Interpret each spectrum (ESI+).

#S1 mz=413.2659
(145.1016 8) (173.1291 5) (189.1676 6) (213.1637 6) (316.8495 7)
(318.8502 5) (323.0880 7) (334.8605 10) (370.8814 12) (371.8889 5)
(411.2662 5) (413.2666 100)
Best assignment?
Ion formula C24H38NaO4+; adduct and structure open. This scan alone may not settle the call. Eluted at 6.0 min.

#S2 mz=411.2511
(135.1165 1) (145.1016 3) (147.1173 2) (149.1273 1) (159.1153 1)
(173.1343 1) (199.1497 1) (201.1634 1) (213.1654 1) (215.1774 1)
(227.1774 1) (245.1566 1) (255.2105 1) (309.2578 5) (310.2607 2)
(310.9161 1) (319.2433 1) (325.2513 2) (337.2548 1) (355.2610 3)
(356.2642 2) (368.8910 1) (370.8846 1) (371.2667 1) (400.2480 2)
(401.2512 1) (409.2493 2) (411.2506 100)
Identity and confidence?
Best ion formula, uncertain: C24H36NaO4+. Confidence 0.87. Eluted at 6.2 min.
Chance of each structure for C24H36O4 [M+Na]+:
  0.38 3,12-Diketocholanic acid, CC(CCC(=O)O)C1CCC2C3CCC4CC(=O)CCC4(C)C3CC(=O)C12C
  0.09 3,7-Diketocholanic acid, CC(CCC(=O)O)C1CCC2C3C(=O)CC4CC(=O)CCC4(C)C3CCC12C
  0.53 something else
Peak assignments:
  411.2506 C24H36NaO4+ (precursor)
  355.2610 C22H36NaO2+ (loss of C2O2)
  325.2513 C21H34NaO+ (loss of C3H2O3)
  319.2433 C24H31+ (loss of H5NaO4)
  309.2578 C23H33+ (loss of CH3NaO4)
  255.2105 C19H27+ (loss of C5H9NaO4)
  201.1634 C15H21+
  147.1173 C11H15+
  145.1016 C11H13+
  135.1165 C10H15+

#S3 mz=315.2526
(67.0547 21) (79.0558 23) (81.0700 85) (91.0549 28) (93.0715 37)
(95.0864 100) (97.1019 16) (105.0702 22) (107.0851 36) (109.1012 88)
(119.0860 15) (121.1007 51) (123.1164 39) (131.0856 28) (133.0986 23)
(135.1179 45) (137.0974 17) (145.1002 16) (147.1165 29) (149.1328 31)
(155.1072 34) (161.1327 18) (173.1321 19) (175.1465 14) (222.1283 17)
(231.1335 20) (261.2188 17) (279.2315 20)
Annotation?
C18H35O4+; most likely C18H34O4 as [M+H]+. No structure assigned. Confidence 0.85. Eluted at 6.0 min.
Chance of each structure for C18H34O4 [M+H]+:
  0.11 18-hydroxy-(9,10)-epoxy-octadecanoate, O=C(O)CCCCCCCC1OC1CCCCCCCCO
  0.89 something else
Peak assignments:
  279.2315 C18H31O2+ (loss of 2 H2O)
  173.1321 C13H17+ (loss of C5H18O4)
  161.1327 C12H17+ (loss of C6H18O4)
  155.1072 C9H15O2+ (loss of C9H20O2)
  149.1328 C11H17+ (loss of C7H18O4)
  147.1165 C11H15+ (loss of C7H20O4)
  135.1179 C10H15+ (loss of C8H20O4)
  131.0856 C10H11+ (loss of C8H24O4)
  123.1164 C9H15+ (loss of C9H20O4)
  121.1007 C9H13+ (loss of C9H22O4)
  119.0860 C9H11+ (loss of C9H24O4)
  109.1012 C8H13+
  107.0851 C8H11+
  105.0702 C8H9+
  97.1019 C7H13+
  95.0864 C7H11+
  91.0549 C7H7+
  81.0700 C6H9+
  67.0547 C5H7+

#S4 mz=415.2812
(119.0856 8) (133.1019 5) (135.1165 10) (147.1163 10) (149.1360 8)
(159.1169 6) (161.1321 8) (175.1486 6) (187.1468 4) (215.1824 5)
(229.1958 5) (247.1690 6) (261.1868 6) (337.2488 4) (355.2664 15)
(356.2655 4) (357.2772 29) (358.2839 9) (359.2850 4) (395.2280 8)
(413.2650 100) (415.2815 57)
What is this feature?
Ion formula C24H40NaO4+; adduct and structure open. Eluted at 6.5 min.

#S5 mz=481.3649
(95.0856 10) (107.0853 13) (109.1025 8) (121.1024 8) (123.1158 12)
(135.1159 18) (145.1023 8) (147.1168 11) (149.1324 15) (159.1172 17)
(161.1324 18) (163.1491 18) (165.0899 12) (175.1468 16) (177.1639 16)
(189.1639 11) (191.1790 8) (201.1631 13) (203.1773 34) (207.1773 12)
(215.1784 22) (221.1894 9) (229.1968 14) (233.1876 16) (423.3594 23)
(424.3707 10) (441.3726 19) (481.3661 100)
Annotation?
C30H50NaO3+; most likely C30H50O3 as [M+Na]+. No structure assigned. Confidence 0.86. Eluted at 7.7 min.
Peak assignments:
  481.3661 C30H50NaO3+ (precursor)
  441.3726 C30H49O2+ (loss of HNaO)
  424.3707 C30H48O+•
  423.3594 C28H48NaO+ (loss of C2H2O2)
  233.1876 C14H26NaO+
  221.1894 C15H25O+
  201.1631 C15H21+
  191.1790 C14H23+
  189.1639 C14H21+
  177.1639 C13H21+
  163.1491 C12H19+
  161.1324 C12H17+
  159.1172 C12H15+
  149.1324 C11H17+
  147.1168 C11H15+
  107.0853 C8H11+
  95.0856 C7H11+

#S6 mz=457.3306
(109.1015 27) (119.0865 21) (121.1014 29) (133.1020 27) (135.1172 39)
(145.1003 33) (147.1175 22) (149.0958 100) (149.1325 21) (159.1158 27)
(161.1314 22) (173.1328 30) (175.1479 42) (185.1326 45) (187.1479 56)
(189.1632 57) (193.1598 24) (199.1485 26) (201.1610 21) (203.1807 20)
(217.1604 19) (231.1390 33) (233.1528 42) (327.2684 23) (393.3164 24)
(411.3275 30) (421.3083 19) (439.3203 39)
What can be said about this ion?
C29H45O4+; most likely C29H44O4 as [M+H]+. No structure assigned. Confidence 0.85. Eluted at 6.7 min.
Chance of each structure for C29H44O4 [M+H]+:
  0.11 30-Norhederagenin, C=C1CCC2(C(=O)O)CCC3(C)C(=CCC4C5(C)CCC(O)C(C)(CO)C5CCC43C)C2C1
  0.04 CC(C)=CCCC1=C2C(CC3(C)C2CC(O)C2C4(C)CCC(O)C(C)C4CCC23C)OC1=O
  0.85 something else
Peak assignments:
  439.3203 C29H43O3+ (loss of H2O)
  393.3164 C28H41O+ (loss of CH2O2 + H2O)
  327.2684 C23H35O+ (loss of C6H10O3)
  231.1390 C15H19O2+
  199.1485 C15H19+
  193.1598 C13H21O+
  189.1632 C14H21+
  187.1479 C14H19+
  185.1326 C14H17+
  175.1479 C13H19+
  173.1328 C13H17+
  149.1325 C11H17+
  149.0958 C10H13O+
  147.1175 C11H15+
  135.1172 C10H15+
  133.1020 C10H13+
  121.1014 C9H13+
  119.0865 C9H11+
  109.1015 C8H13+

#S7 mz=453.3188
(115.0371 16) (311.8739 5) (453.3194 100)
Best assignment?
C24H46NaO6+; most likely C24H46O6 as [M+Na]+. No structure assigned. This scan alone may not settle the call. Confidence 0.88. Eluted at 7.2 min.
Peak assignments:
  453.3194 C24H46NaO6+ (precursor)
  115.0371 C3H8NaO3+

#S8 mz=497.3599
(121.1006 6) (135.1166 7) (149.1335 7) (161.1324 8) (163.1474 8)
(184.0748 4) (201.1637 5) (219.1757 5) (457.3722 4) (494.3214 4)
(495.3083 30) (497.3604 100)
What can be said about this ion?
Best ion formula, uncertain: C30H50NaO4+. This scan alone may not settle the call. Eluted at 6.8 min.

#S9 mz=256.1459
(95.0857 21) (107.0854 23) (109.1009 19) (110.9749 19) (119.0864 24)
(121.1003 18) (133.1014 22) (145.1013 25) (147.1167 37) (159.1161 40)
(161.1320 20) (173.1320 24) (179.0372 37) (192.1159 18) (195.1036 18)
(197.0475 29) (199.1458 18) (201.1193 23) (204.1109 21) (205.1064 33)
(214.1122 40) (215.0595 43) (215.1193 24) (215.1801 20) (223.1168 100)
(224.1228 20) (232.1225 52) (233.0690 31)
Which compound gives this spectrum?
Small ions: 147.1167 C11H15+, 145.1013 C11H13+, 133.1014 C10H13+, 109.1009 C8H13+, 107.0854 C8H11+, 95.0857 C7H11+. No formula scored well. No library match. Eluted at 6.2 min.

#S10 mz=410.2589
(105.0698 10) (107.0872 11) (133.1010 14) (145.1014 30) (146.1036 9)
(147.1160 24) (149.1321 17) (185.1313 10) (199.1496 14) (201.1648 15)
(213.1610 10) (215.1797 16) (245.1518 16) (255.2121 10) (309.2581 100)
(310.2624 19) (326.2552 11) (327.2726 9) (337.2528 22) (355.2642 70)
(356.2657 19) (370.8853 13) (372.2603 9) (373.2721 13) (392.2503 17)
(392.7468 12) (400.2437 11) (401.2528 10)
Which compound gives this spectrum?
Small ions: 145.1014 C11H13+, 133.1010 C10H13+, 105.0698 C8H9+. No formula scored well. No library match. Eluted at 6.2 min.

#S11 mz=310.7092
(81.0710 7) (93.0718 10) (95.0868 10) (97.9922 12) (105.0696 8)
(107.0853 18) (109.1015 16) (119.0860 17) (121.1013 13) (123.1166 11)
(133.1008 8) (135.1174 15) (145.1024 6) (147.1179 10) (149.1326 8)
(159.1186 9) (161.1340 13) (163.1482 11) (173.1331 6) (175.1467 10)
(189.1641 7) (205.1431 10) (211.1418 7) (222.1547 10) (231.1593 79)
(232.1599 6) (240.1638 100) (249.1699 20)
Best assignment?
Small ions: 109.1015 C8H13+, 107.0853 C8H11+, 105.0696 C8H9+. No formula scored well. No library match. Eluted at 7.7 min.

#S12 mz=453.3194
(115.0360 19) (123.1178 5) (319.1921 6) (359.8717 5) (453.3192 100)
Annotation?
Best ion formula, uncertain: C24H46NaO6+. Confidence 0.51. Eluted at 7.2 min.
Chance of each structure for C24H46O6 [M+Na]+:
  0.27 Sorbitan stearate, CCCCCCCCCCCCCCCCCC(=O)OCC(O)C1OCC(O)C1O
  0.73 something else
Peak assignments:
  453.3192 C24H46NaO6+ (precursor)
  123.1178 C9H15+
  115.0360 C3H8NaO3+

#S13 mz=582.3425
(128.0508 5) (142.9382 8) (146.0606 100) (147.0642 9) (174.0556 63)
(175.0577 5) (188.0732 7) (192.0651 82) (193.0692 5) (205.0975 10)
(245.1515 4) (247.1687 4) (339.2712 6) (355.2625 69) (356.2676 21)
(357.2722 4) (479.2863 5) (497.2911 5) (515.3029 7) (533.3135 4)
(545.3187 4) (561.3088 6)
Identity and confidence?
C34H48NO7+; most likely C34H47NO7 as [M+H]+. No structure assigned. This scan alone may not settle the call. Confidence 0.87. Eluted at 6.6 min.
Chance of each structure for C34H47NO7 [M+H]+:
  0.18 CC(CCC(=O)O)C1CCC2C3C(O)CC4CC(OC(=O)CC5C(=O)Nc6ccccc65)CCC4(C)C3CC(O)C12C (in silico)
  0.82 something else
Peak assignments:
  497.2911 C30H41O6+ (loss of C4H7NO)
  355.2625 C24H35O2+
  247.1687 C16H23O2+
  192.0651 C10H10NO3+
  174.0556 C10H8NO2+
  146.0606 C9H8NO+

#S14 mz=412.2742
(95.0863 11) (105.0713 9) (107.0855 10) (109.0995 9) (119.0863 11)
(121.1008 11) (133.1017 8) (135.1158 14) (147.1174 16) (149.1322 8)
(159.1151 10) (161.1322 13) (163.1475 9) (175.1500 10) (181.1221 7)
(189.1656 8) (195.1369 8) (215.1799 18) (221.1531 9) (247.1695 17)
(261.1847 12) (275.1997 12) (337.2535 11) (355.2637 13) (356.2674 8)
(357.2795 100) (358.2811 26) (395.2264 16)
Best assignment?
Small ions: 161.1322 C12H17+, 149.1322 C11H17+, 147.1174 C11H15+, 133.1017 C10H13+, 107.0855 C8H11+. No formula scored well. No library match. Eluted at 6.5 min.

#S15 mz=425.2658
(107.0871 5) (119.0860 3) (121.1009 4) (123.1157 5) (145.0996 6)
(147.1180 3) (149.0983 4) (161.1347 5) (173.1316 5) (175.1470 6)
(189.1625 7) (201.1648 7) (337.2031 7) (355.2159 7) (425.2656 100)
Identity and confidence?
Best ion formula, uncertain: C25H38NaO4+. This scan alone may not settle the call. Eluted at 7.2 min.

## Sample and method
Sample origin: Mus musculus
Acquired on: maXis
Preparation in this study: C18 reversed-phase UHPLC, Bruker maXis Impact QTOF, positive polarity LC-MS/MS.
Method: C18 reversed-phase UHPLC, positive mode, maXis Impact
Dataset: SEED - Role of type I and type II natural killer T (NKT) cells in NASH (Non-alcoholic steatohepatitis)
